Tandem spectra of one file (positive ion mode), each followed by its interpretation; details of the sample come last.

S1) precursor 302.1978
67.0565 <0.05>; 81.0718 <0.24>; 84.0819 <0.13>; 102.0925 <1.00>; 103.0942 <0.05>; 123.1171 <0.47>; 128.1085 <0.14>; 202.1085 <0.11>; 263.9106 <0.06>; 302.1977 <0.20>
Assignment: Tentatively CC1(C)CC(OC(=O)CCC(=O)O)CC(C)(C)N1CCO (C15H27NO5, [M+H]+). Estimated probability 0.64. RT = 34 s.
Structure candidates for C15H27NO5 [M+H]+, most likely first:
- CC1(C)CC(OC(=O)CCC(=O)O)CC(C)(C)N1CCO (0.64)
- CC1(C)CC(O)CC(C)(C)N1CCOC(=O)CCC(=O)O (0.05)
- CCON1C(C)(C)CC(OC(=O)CCC(=O)O)CC1(C)C (0.04)
- CC(O)N1C(C)(C)CC(OC(=O)CCC(=O)O)CC1(C)C (0.03)
- none of these (0.24)
Annotated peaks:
- 81.0718: C6H9+
- 84.0819: C5H10N+
- 102.0925: C5H12NO+
- 123.1171: C9H15+
- 128.1085: C7H14NO+
- 202.1085: C9H16NO4+
- 302.1977: precursor

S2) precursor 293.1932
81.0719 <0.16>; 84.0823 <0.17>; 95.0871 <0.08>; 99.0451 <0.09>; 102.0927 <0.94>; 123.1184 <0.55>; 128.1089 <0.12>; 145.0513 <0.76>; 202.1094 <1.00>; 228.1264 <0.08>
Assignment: Fragments with one fitting formula: 128.1089 C7H14NO+, 123.1184 C9H15+, 95.0871 C7H11+, 84.0823 C5H10N+. Possible markers: 84.0823 (lysine or pipecolate immonium). No confident formula. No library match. RT = 159 s

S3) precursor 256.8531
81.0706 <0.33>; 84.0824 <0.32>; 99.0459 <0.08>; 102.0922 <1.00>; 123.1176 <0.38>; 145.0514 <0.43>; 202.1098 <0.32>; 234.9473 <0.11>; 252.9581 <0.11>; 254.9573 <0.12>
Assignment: No confident formula. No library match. RT = 164 s

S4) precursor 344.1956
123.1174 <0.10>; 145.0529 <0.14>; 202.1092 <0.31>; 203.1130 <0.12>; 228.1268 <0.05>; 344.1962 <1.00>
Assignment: Best ion formula, uncertain: C17H27N3NaO3+. Another ion of the same compound would help confirm this. Estimated probability 0.72. RT = 172 s.
Annotated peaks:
- 123.1174: C9H15+
- 145.0529: C9H7NO+•
- 202.1092: C10H15N2NaO+•
- 344.1962: precursor

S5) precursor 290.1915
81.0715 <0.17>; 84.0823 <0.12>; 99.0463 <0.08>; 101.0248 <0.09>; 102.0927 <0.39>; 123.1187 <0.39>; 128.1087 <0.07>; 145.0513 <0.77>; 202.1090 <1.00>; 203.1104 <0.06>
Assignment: Fragments with one fitting formula: 123.1187 C9H15+, 84.0823 C5H10N+, 81.0715 C6H9+. No confident formula. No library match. RT = 174 s

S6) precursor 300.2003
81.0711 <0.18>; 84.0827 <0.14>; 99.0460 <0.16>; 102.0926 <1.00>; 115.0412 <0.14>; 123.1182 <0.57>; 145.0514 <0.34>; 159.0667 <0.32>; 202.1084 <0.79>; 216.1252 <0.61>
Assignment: Likely magnesium adduct ion: MgC12H31NO4Na+. Estimated probability 0.56. RT = 177 s

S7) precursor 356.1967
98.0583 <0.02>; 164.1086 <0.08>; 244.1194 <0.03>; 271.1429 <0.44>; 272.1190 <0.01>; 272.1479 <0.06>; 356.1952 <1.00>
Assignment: Ion C18H27N3NaO3+, likely [M+Na]+ of C18H27N3O3; structure open. Another ion of the same compound would help confirm this. Estimated probability 0.84. RT = 178 s.
Annotated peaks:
- 164.1086: C10H14NO+
- 271.1429: C14H20N2NaO2+
- 356.1952: precursor

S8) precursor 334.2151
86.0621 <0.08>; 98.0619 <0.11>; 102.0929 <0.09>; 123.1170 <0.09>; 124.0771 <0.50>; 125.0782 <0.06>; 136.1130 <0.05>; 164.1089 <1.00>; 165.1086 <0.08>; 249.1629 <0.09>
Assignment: Ion C18H28N3O3+, likely [M+H]+ of C18H27N3O3; structure open. Estimated probability 0.90. RT = 179 s.
Structure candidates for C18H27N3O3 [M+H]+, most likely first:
- O=C1CCCN1C=CCC(CCN1CCCC1=O)N1CCCC1=O (in silico) (0.07)
- O=C1CCCN1C1CC(N2CCCC2=O)CC(N2CCCC2=O)C1 (in silico) (0.03)
- none of these (0.90)
Annotated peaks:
- 98.0619: C5H8NO+
- 102.0929: C5H12NO+
- 123.1170: C9H15+
- 124.0771: C7H10NO+
- 136.1130: C9H14N+
- 164.1089: C10H14NO+
- 249.1629: C14H21N2O2+

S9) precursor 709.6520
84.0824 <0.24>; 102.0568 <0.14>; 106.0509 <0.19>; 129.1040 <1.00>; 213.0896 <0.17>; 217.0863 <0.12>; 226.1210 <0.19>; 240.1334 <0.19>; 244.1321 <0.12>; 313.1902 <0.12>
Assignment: Fragments with one fitting formula: 129.1040 C6H13N2O+, 106.0509 C3H8NO3+, 102.0568 C4H8NO2+, 84.0824 C5H10N+. Possible markers: 84.0824 (lysine or pipecolate immonium). No confident formula. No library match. RT = 181 s

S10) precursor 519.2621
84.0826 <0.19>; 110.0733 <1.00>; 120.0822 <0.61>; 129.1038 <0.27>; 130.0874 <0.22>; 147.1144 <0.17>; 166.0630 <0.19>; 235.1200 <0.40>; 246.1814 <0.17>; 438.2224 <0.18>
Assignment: Fragments with one fitting formula: 120.0822 C8H10N+, 84.0826 C5H10N+. Possible markers: 120.0822 (phenylalanine immonium), 84.0826 (lysine or pipecolate immonium). No confident formula. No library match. RT = 182 s

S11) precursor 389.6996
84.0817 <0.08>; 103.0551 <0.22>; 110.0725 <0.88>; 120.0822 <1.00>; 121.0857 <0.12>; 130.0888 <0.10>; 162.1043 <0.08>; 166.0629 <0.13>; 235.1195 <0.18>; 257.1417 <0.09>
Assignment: Fragments with one fitting formula: 120.0822 C8H10N+, 103.0551 C8H7+, 84.0817 C5H10N+. Possible markers: 120.0822 (phenylalanine immonium). No confident formula. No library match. RT = 184 s

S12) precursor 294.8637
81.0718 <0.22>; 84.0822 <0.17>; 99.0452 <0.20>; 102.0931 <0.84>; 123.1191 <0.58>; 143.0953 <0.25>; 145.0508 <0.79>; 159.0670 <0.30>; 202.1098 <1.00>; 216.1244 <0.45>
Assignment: Fragments with one fitting formula: 84.0822 C5H10N+, 81.0718 C6H9+. Possible markers: 84.0822 (lysine or pipecolate immonium). No confident formula. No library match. RT = 186 s

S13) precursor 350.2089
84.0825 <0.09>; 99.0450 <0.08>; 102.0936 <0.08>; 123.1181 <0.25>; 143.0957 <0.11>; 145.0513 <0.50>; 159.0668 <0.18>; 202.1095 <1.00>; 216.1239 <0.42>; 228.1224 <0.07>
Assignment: Ion C18H28N3O4+, likely [M+H]+ of C18H27N3O4; structure open. This scan alone may not settle the call. Estimated probability 0.74. RT = 190 s.
Structure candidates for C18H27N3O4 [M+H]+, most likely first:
- Leu-Ala-Phe, CC(C)CC(N)C(=O)NC(C)C(=O)NC(Cc1ccccc1)C(=O)O (0.06)
- Phe-Ala-Ile, CCC(C)C(NC(=O)C(C)NC(=O)C(N)Cc1ccccc1)C(=O)O (0.06)
- Phe-Ile-Ala, CCC(C)C(NC(=O)C(N)Cc1ccccc1)C(=O)NC(C)C(=O)O (0.04)
- Ala-Phe-Leu, CC(C)CC(NC(=O)C(Cc1ccccc1)NC(=O)C(C)N)C(=O)O (0.04)
- Phe-Leu-Ala, CC(C)CC(NC(=O)C(N)Cc1ccccc1)C(=O)NC(C)C(=O)O (0.04)
- none of these (0.76)
Annotated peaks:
- 84.0825: C5H10N+
- 99.0450: C5H7O2+
- 123.1181: C9H15+
- 145.0513: C6H9O4+
- 159.0668: C7H11O4+
- 202.1095: C9H16NO4+
- 216.1239: C10H18NO4+

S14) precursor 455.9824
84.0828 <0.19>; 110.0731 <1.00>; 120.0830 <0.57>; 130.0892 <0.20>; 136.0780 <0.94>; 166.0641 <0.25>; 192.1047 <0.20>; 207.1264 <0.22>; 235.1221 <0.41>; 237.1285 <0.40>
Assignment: Fragments with one fitting formula: 136.0780 C8H10NO+, 120.0830 C8H10N+. Possible markers: 136.0780 (tyrosine immonium), 120.0830 (phenylalanine immonium). No confident formula. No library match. RT = 193 s

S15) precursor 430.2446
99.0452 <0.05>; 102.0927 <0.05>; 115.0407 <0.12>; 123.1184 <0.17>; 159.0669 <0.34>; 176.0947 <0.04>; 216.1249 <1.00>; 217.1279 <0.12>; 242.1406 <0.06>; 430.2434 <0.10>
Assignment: Likely COC(=O)CCC(=O)OCCN1C(C)(C)CC(OC(=O)CCC(=O)OC)CC1(C)C (C21H35NO8, [M+H]+). Class: Carboxylic acids and derivatives. Estimated probability 0.78. RT = 205 s.
Structure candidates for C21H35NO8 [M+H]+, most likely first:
- COC(=O)CCC(=O)OCCN1C(C)(C)CC(OC(=O)CCC(=O)OC)CC1(C)C (0.78)
- none of these (0.22)
Annotated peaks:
- 99.0452: C5H7O2+
- 102.0927: C5H12NO+
- 115.0407: C5H7O3+ (*C(=O)CCC(=O)OC)
- 123.1184: C9H15+
- 159.0669: C7H11O4+ (*CCOC(=O)CCC(=O)OC)
- 216.1249: C10H18NO4+
- 242.1406: C12H20NO4+
- 430.2434: precursor

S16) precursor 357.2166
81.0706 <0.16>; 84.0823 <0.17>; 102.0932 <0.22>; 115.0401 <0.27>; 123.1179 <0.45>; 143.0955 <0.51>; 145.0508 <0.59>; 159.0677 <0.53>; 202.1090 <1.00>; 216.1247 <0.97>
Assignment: Likely magnesium adduct ion: MgC17H34N2O2Cl+. Estimated probability 0.51. RT = 208 s

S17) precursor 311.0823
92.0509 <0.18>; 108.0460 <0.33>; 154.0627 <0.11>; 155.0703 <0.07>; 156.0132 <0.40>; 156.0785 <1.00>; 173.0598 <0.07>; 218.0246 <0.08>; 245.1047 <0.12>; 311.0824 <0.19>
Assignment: Likely Sulfadimethoxine, COc1cc(NS(=O)(=O)c2ccc(N)cc2)nc(OC)n1 (C12H14N4O4S, [M+H]+). Class: Benzene and substituted derivatives. Estimated probability 0.79. RT = 229 s.
Structure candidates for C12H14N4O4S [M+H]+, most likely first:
- Sulfadimethoxine, COc1cc(NS(=O)(=O)c2ccc(N)cc2)nc(OC)n1 (0.79)
- sulphamoprine, COc1cc(OC)nc(NS(=O)(=O)c2ccc(N)cc2)n1 (0.09)
- Sulfadoxine, COc1ncnc(NS(=O)(=O)c2ccc(N)cc2)c1OC (0.05)
- none of these (0.07)
Annotated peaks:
- 92.0509: C6H6N+ (*c1ccc(N)cc1)
- 108.0460: C6H6NO+
- 154.0627: C6H8N3O2+ (*Nc1cc(OC)nc(OC)n1)
- 156.0132: C6H6NO2S+ (*S(=O)(=O)c1ccc(N)cc1)
- 156.0785: C6H10N3O2+ (*Nc1cc(OC)nc(OC)n1)
- 218.0246: C6H8N3O4S+ (*S(=O)(=O)Nc1cc(OC)nc(OC)n1)
- 245.1047: C12H13N4O2+
- 311.0824: precursor

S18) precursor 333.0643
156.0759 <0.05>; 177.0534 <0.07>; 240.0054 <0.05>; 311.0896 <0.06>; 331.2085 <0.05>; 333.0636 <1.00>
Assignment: Best ion formula, uncertain: C12H14N4NaO4S+. RT = 231 s

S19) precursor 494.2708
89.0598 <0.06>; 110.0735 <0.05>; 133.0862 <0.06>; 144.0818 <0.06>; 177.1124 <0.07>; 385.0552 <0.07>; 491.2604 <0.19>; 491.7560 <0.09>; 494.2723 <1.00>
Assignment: Fragments with one fitting formula: 144.0818 C10H10N+, 89.0598 C4H9O2+. Possible markers: 89.0598 (polyethylene glycol unit). No confident formula. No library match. RT = 232 s

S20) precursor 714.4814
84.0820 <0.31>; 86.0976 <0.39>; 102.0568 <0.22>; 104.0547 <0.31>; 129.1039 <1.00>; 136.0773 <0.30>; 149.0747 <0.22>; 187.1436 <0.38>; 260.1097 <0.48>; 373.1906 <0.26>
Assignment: Fragments with one fitting formula: 102.0568 C4H8NO2+, 86.0976 C5H12N+, 84.0820 C5H10N+. Possible markers: 86.0976 (leucine or isoleucine immonium), 84.0820 (lysine or pipecolate immonium). No confident formula. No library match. RT = 238 s

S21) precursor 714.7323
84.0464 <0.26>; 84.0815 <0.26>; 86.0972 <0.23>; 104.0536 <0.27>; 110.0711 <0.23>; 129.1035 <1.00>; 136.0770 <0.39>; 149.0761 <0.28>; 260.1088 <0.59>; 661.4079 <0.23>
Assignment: Fragments with one fitting formula: 86.0972 C5H12N+, 84.0815 C5H10N+, 84.0464 C4H6NO+. Possible markers: 86.0972 (leucine or isoleucine immonium), 84.0815 (lysine or pipecolate immonium), 84.0464 (glutamate or glutamine fragment). No confident formula. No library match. RT = 238 s

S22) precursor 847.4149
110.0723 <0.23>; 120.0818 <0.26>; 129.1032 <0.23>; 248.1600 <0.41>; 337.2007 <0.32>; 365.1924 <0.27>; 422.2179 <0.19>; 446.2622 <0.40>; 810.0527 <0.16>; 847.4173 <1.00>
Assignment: Fragments with one fitting formula: 120.0818 C8H10N+. Possible markers: 120.0818 (phenylalanine immonium). No confident formula. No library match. RT = 241 s

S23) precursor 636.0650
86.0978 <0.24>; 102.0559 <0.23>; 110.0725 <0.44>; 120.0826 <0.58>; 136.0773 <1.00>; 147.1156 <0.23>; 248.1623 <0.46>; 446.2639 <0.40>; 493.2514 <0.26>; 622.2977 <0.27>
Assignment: Fragments with one fitting formula: 120.0826 C8H10N+, 102.0559 C4H8NO2+, 86.0978 C5H12N+. Possible markers: 120.0826 (phenylalanine immonium), 86.0978 (leucine or isoleucine immonium). No confident formula. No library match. RT = 243 s

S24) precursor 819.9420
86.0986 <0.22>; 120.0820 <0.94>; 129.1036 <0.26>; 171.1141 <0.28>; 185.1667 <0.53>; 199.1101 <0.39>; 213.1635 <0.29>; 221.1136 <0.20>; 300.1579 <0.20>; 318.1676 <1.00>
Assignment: Fragments with one fitting formula: 120.0820 C8H10N+. Possible markers: 120.0820 (phenylalanine immonium). No confident formula. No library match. RT = 244 s

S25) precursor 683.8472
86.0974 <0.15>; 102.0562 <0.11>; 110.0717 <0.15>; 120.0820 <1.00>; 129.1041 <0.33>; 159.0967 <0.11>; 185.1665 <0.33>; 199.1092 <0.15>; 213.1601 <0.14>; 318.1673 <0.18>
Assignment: Fragments with one fitting formula: 129.1041 C6H13N2O+, 120.0820 C8H10N+, 102.0562 C4H8NO2+, 86.0974 C5H12N+. Possible markers: 120.0820 (phenylalanine immonium). No confident formula. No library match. RT = 245 s

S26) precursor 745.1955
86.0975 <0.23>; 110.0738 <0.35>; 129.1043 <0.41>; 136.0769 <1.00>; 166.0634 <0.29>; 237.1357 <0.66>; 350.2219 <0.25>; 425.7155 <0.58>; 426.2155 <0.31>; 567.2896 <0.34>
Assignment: Fragments with one fitting formula: 129.1043 C6H13N2O+, 86.0975 C5H12N+. Possible markers: 86.0975 (leucine or isoleucine immonium). No confident formula. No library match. RT = 256 s

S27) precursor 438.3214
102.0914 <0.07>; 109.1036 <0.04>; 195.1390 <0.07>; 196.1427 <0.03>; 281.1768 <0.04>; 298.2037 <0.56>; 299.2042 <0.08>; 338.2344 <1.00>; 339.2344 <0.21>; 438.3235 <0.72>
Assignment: Formula candidates: C25H44NO5+ (score 0.79, explains 82%). Assuming C25H44NO5+: main product ions: 339.2344 C23H31O2+, 338.2344 C19H32NO4+, 298.2037 C16H28NO4+, 195.1390 C12H19O2+, 102.0914 C5H12NO+. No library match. RT = 274 s

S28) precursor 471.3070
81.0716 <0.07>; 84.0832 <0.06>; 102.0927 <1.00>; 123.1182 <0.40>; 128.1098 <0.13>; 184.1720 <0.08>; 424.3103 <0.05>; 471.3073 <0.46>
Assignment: Ion C24H43N2O7+, likely [M+H]+ of C24H42N2O7; structure open. Estimated probability 0.80. RT = 280 s.
Annotated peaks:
- 81.0716: C6H9+
- 102.0927: C5H12NO+
- 123.1182: C9H15+
- 184.1720: C11H22NO+
- 471.3073: precursor

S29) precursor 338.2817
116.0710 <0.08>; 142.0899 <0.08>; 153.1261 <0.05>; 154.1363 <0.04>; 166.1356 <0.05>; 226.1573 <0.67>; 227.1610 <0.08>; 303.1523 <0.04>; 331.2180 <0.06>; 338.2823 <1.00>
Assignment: Best ion formula, uncertain: C19H36N3O2+. Estimated probability 0.58. RT = 298 s.
Annotated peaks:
- 116.0710: C5H10NO2+
- 154.1363: C8H16N3+
- 166.1356: C9H16N3+
- 226.1573: C11H20N3O2+
- 338.2823: precursor

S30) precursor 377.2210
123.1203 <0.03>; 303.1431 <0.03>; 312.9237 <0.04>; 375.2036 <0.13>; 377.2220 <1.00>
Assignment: Best ion formula, uncertain: C22H30N2NaO2+. This scan alone may not settle the call. RT = 300 s

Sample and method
Organism or sample type: Mus musculus
Mass spectrometer: impact
Preparation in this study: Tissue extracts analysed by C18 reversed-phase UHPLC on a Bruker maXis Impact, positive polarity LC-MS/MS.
This injection: material: cervix; method: C18 RP-UHPLC positive maXis Impact; treatment: Trichomonas colonization
Tags: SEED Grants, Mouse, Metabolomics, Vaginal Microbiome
